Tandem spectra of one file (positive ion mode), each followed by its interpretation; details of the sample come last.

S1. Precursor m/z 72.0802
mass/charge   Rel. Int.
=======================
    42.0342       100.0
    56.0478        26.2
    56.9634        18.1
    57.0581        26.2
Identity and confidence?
Ion formula C4H10N+; adduct and structure open. A better scan would help confirm this. (p = 0.98). It comes off at 5.8 min. Energy setting: 20.
Peaks:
  42.0342 C2H4N+ (C2H6 lost)
Possible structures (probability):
  Dimethylethanolamine, CN(C)CCO as [M+H-H2O]+: 0.16
  1,2-dimethylaziridine, CC1CN1C as [M+H]+: 0.03
  none of these: 0.81

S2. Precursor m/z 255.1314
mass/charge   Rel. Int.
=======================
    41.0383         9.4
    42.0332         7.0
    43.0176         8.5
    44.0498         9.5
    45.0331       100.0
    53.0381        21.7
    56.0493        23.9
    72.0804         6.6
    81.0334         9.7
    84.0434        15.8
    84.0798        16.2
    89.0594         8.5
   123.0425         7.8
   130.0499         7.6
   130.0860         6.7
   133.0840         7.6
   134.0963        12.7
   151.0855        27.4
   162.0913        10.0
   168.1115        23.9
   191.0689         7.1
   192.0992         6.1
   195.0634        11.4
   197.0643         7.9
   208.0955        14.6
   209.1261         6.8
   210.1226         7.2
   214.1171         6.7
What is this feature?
Tentative composition C12H19N2O4+. (p = 0.54). It comes off at 5.8 min. Energy setting: 20.
Peaks:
  209.1261 C11H17N2O2+ (CH2O2 lost)
  208.0955 C11H14NO3+ (CH5NO lost)
  195.0634 C10H11O4+ (C2H8N2 lost)
  191.0689 C11H11O3+ (CH8N2O lost)
  151.0855 C8H11N2O+ (C4H8O3 lost)
  134.0963 C9H12N+ (C3H7NO4 lost)
  133.0840 C6H13O3+ (C6H6N2O lost)
  130.0860 C6H12NO2+ (C6H7NO2 lost)
  130.0499 C5H8NO3+ (C7H11NO lost)
  123.0425 C7H7O2+ (C5H12N2O2 lost)
  89.0594 C4H9O2+ (C8H10N2O2 lost)
  84.0798 C5H10N+ (C7H9NO4 lost)
  84.0434 C4H6NO+ (C8H13NO3 lost)
  81.0334 C5H5O+ (C7H14N2O3 lost)
  72.0804 C4H10N+ (C8H9NO4 lost)
  56.0493 C3H6N+ (C9H13NO4 lost)
  53.0381 C4H5+
  45.0331 C2H5O+
  44.0498 C2H6N+
  43.0176 C2H3O+
  42.0332 C2H4N+
  41.0383 C3H5+

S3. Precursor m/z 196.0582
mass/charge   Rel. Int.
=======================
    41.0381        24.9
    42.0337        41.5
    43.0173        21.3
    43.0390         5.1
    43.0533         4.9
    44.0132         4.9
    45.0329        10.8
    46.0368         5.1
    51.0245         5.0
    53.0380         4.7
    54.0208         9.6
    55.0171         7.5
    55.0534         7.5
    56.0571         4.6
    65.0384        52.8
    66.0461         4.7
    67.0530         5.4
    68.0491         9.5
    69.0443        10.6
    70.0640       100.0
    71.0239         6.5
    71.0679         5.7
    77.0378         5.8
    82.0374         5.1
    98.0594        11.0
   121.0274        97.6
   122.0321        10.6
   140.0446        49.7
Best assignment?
Ion C9H10NO4+, likely [M+H]+ of C9H9NO4; structure open. (p = 0.97). It comes off at 5.8 min. Energy setting: 20.
Peaks:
  121.0274 C7H5O2+ (C2H5NO2 lost)
  98.0594 C5H8NO+ (C4H2O3 lost)
  77.0378 C6H5+ (C3H5NO4 lost)
  68.0491 C4H6N+ (C5H4O4 lost)
  67.0530 C5H7+ (C4H3NO4 lost)
  65.0384 C5H5+ (C4H5NO4 lost)
  55.0534 C4H7+ (C5H3NO4 lost)
  55.0171 C3H3O+ (C6H7NO3 lost)
  53.0380 C4H5+ (C5H5NO4 lost)
  45.0329 C2H5O+ (C7H5NO3 lost)
  44.0132 CH2NO+ (C8H8O3 lost)
  43.0533 C3H7+ (C6H3NO4 lost)
  43.0173 C2H3O+ (C7H7NO3 lost)
  42.0337 C2H4N+ (C7H6O4 lost)
  41.0381 C3H5+ (C6H5NO4 lost)
Possible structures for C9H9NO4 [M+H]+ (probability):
  Salicyluric acid, O=C(O)CNC(=O)c1ccccc1O: 0.09
  2-(methylcarbamoyloxy)benzoic acid, CNC(=O)Oc1ccccc1C(=O)O: 0.07
  none of these: 0.84

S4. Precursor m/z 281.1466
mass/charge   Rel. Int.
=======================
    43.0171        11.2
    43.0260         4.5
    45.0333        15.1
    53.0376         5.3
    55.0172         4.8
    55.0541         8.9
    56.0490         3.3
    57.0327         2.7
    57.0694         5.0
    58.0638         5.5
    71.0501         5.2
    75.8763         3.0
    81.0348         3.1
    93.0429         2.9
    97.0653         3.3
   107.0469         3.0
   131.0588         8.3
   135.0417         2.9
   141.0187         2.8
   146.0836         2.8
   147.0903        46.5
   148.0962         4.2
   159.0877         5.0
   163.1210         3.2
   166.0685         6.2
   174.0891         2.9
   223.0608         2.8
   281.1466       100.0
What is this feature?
Small ions: 147.0903 C9H11N2+, 57.0694 C4H9+, 57.0327 C3H5O+, 56.0490 C3H6N+, 55.0541 C4H7+, 55.0172 C3H3O+, 45.0333 C2H5O+, 43.0171 C2H3O+. Formula candidates: C14H21N2O4+ (score 0.40, explains 54%). It comes off at 5.9 min. Energy setting: 20.

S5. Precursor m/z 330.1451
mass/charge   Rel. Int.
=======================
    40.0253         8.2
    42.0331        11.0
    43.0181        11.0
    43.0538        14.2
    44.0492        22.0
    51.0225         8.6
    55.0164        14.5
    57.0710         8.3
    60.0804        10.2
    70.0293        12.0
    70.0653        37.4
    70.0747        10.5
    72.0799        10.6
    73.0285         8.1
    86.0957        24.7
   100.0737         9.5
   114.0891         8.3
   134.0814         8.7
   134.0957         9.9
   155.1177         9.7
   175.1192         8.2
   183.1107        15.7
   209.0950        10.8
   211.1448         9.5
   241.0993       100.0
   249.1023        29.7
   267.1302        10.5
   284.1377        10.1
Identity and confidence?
Small ions: 134.0957 C9H12N+, 86.0957 C5H12N+, 72.0799 C4H10N+, 60.0804 C3H10N+, 51.0225 C4H3+, 44.0492 C2H6N+, 43.0538 C3H7+, 42.0331 C2H4N+. It comes off at 5.9 min. Energy setting: 20.

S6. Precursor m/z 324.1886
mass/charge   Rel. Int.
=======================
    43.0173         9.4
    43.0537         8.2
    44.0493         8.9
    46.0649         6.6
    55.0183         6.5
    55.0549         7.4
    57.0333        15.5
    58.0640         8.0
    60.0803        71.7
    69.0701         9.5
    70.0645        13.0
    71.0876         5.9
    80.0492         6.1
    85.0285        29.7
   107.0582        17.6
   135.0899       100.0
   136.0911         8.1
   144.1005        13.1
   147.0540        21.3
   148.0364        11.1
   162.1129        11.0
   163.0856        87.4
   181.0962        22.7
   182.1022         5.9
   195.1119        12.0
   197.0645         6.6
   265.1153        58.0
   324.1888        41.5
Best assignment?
Tentative composition C16H26N3O4+. (p = 0.65). It comes off at 5.8 min. Energy setting: 20.
Peaks:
  324.1888 precursor
  195.1119 C10H15N2O2+ (C6H11NO2 lost)
  181.0962 C9H13N2O2+ (C7H13NO2 lost)
  163.0856 C9H11N2O+ (C7H15NO3 lost)
  147.0540 C8H7N2O+ (C8H19NO3 lost)
  144.1005 C7H14NO2+ (C9H12N2O2 lost)
  135.0899 C8H11N2+ (C8H15NO4 lost)
  85.0285 C4H5O2+
  80.0492 C5H6N+
  70.0645 C4H8N+
  69.0701 C5H9+
  60.0803 C3H10N+
  58.0640 C3H8N+
  57.0333 C3H5O+
  55.0183 C3H3O+
  46.0649 C2H8N+
  44.0493 C2H6N+
  43.0537 C3H7+
  43.0173 C2H3O+

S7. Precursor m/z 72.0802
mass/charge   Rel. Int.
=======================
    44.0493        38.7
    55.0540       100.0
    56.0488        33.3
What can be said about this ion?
Ion formula C4H10N+; adduct and structure open. May be an in-source fragment. (p = 1.00). It comes off at 5.8 min. Energy setting: 20.
Peaks:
  56.0488 C3H6N+ (CH4 lost)
  55.0540 C4H7+ (NH3 lost)
  44.0493 C2H6N+ (C2H4 lost)

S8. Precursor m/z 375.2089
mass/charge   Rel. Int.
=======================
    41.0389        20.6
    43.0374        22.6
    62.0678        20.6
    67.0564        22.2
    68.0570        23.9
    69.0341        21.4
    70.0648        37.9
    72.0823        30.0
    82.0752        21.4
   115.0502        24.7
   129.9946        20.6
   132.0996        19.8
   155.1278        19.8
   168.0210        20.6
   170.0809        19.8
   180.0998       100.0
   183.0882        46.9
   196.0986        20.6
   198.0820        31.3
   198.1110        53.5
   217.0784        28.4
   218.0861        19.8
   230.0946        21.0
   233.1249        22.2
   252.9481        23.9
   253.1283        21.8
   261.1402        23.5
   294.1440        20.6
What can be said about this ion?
Tentative composition C17H31N2O7+. It comes off at 5.8 min. Energy setting: 20.

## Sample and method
Species: Homo sapiens
MS platform: Bruker TIMS tof MS
Sample metadata: material: urine; extract: FASP residue (concentrate); chromatography: Reversed phase; Bruker Intensity Solo 1.8 C18-2 (2.1 × 100 mm 1.8 μm 90 Å)
Study: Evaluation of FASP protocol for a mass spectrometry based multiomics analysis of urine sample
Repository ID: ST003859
